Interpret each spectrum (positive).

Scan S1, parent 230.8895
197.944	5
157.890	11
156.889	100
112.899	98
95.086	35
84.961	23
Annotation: Reads as inorganic or metal-containing ion. A better scan would help confirm this. tR 2.7 min.

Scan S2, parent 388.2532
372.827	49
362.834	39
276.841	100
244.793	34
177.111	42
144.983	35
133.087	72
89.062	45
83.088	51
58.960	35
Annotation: Tentative composition C16H38NO9+. Some main peaks are unassigned, so the spectrum may be mixed. tR 2.7 min.

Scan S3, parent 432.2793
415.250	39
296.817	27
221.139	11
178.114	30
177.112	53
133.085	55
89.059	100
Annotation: Tentative composition C18H42NO10+. A better scan would help confirm this. tR 2.9 min.
Peaks:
  m/z 221.139 C10H21O5+
  m/z 177.112 C8H17O4+
  m/z 133.085 C6H13O3+
  m/z 89.059 C4H9O2+

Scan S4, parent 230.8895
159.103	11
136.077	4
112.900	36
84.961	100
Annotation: Reads as inorganic or metal-containing ion. A better scan would help confirm this. tR 2.7 min.

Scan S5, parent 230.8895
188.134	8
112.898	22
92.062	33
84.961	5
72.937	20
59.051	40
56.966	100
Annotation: Reads as inorganic or metal-containing ion. A better scan would help confirm this. tR 2.8 min.

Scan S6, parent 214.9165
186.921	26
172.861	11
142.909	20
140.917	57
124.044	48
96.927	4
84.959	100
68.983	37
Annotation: Reads as inorganic or metal-containing ion. tR 3.0 min.

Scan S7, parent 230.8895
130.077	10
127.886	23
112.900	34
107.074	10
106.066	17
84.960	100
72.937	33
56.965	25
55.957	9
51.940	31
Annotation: Reads as inorganic or metal-containing ion. A better scan would help confirm this. tR 2.8 min.

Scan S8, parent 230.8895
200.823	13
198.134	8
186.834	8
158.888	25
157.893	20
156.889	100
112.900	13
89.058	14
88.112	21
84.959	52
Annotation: Reads as inorganic or metal-containing ion. tR 3.0 min.

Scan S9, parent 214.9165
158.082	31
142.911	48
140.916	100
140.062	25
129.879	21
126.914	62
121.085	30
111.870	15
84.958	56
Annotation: Reads as inorganic or metal-containing ion. tR 2.8 min.

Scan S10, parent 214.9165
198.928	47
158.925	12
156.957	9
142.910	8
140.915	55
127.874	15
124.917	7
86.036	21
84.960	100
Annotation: Reads as inorganic or metal-containing ion. tR 2.8 min.

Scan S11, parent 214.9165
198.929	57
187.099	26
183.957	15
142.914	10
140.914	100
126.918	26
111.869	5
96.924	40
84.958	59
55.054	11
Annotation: Reads as inorganic or metal-containing ion. tR 2.8 min.

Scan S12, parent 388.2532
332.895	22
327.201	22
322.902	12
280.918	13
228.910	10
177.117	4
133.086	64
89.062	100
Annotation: The ion is C16H38NO9+. A better scan would help confirm this. Some main peaks are unassigned, so the spectrum may be mixed. tR 2.7 min.

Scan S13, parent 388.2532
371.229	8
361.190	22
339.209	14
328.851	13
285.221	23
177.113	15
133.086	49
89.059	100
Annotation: Likely Octaethylene glycol, OCCOCCOCCOCCOCCOCCOCCOCCO or a close isomer (C16H34O9, [M+NH4]+). Class: Organooxygen compounds. tR 2.8 min.
Peaks:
  m/z 371.229 C16H35O9+ loss of NH3
  m/z 177.113 C8H17O4+
  m/z 133.086 C6H13O3+
  m/z 89.059 C4H9O2+
Possible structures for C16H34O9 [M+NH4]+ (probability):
  Octaethylene glycol, OCCOCCOCCOCCOCCOCCOCCOCCO (42%)
  other (58%)

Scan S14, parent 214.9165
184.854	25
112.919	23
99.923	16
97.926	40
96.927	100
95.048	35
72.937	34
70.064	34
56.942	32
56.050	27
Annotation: Reads as inorganic or metal-containing ion. tR 2.9 min.

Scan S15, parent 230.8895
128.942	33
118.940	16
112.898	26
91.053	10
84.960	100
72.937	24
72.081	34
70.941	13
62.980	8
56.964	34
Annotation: Reads as inorganic or metal-containing ion. A better scan would help confirm this. tR 2.8 min.

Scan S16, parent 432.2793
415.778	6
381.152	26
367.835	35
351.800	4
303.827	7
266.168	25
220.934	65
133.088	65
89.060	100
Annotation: Tentative composition C18H42NO10+. tR 2.7 min.
Peaks:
  m/z 133.088 C9H11N+•
  m/z 89.060 C4H9O2+

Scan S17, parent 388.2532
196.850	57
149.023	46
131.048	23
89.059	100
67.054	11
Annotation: [M+NH4]+ of C16H34O9; best candidate, uncertain: Octaethylene glycol, OCCOCCOCCOCCOCCOCCOCCOCCO. tR 2.9 min.
Peaks:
  m/z 149.023 C8H5O3+
  m/z 131.048 C9H7O+
  m/z 89.059 C4H9O2+
  m/z 67.054 C5H7+
Possible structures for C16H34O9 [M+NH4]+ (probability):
  Octaethylene glycol, OCCOCCOCCOCCOCCOCCOCCOCCO (65%)
  other (35%)

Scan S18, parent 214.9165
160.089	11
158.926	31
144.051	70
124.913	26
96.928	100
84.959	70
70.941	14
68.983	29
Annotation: Reads as inorganic or metal-containing ion. tR 3.0 min.

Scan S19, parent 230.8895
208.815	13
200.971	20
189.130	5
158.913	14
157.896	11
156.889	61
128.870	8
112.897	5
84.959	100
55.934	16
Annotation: Reads as inorganic or metal-containing ion. tR 2.8 min.

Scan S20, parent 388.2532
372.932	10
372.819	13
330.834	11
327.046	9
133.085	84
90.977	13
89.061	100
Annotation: Tentative composition C16H38NO9+. tR 2.7 min.

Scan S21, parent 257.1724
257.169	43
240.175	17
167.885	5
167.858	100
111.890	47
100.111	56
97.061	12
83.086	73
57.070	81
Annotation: By mass alone: 57.070 C4H9+. tR 2.9 min.

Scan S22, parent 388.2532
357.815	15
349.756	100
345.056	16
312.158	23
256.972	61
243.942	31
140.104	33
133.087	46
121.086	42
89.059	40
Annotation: The ion is C16H38NO9+. A better scan would help confirm this. Some main peaks are unassigned, so the spectrum may be mixed. tR 2.9 min.

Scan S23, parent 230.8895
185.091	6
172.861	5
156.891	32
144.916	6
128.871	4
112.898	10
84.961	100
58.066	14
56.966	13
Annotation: Reads as inorganic or metal-containing ion. tR 2.7 min.

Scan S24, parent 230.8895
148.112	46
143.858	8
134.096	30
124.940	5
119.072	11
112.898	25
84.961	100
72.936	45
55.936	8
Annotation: Reads as inorganic or metal-containing ion. tR 2.7 min.

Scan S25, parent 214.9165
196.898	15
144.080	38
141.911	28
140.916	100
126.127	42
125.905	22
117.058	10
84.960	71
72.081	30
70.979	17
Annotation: Tentative composition C3H2Cl2N2O3P+. A better scan would help confirm this. Some main peaks are unassigned, so the spectrum may be mixed. tR 2.8 min.

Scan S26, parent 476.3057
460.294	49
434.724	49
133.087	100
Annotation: Tentative composition C20H46NO11+. tR 2.9 min.

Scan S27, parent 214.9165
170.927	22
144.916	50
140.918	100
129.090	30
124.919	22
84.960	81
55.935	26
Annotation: Reads as inorganic or metal-containing ion. tR 2.7 min.

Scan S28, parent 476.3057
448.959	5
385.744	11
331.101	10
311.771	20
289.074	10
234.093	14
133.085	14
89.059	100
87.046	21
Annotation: [M+NH4]+ of C20H42O11, probably decaethylene glycol, OCCOCCOCCOCCOCCOCCOCCOCCOCCOCCO. Class: Organooxygen compounds. tR 2.9 min.
Peaks:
  m/z 89.059 C4H9O2+
Possible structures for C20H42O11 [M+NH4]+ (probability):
  decaethylene glycol, OCCOCCOCCOCCOCCOCCOCCOCCOCCOCCO (83%)
  COC(COCCOCCOCCOCCOCCOCCOCCOCCO)OC (5%)
  other (12%)

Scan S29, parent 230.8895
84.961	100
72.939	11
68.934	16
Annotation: Reads as inorganic or metal-containing ion. A better scan would help confirm this. tR 2.9 min.

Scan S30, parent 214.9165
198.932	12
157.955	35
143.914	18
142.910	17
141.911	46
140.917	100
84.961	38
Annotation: Reads as inorganic or metal-containing ion. tR 2.7 min.

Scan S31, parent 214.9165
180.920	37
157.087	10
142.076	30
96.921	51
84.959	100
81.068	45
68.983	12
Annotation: Reads as inorganic or metal-containing ion. tR 2.7 min.

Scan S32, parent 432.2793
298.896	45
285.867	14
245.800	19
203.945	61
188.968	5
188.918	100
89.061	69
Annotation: Tentative composition C18H42NO10+. A better scan would help confirm this. Some main peaks are unassigned, so the spectrum may be mixed. tR 2.8 min.

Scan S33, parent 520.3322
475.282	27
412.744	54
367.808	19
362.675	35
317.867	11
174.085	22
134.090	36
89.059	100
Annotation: [M+NH4]+ of C22H46O12, probably undecaethylene glycol, OCCOCCOCCOCCOCCOCCOCCOCCOCCOCCOCCO. Some main peaks are unassigned, so the spectrum may be mixed. tR 2.7 min.

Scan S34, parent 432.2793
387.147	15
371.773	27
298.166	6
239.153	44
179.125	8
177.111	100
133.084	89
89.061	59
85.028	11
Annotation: Tentative composition C18H42NO10+. A better scan would help confirm this. tR 2.9 min.

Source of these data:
MS platform: 6545 Q-TOF LC/MS
Run type: blank
Data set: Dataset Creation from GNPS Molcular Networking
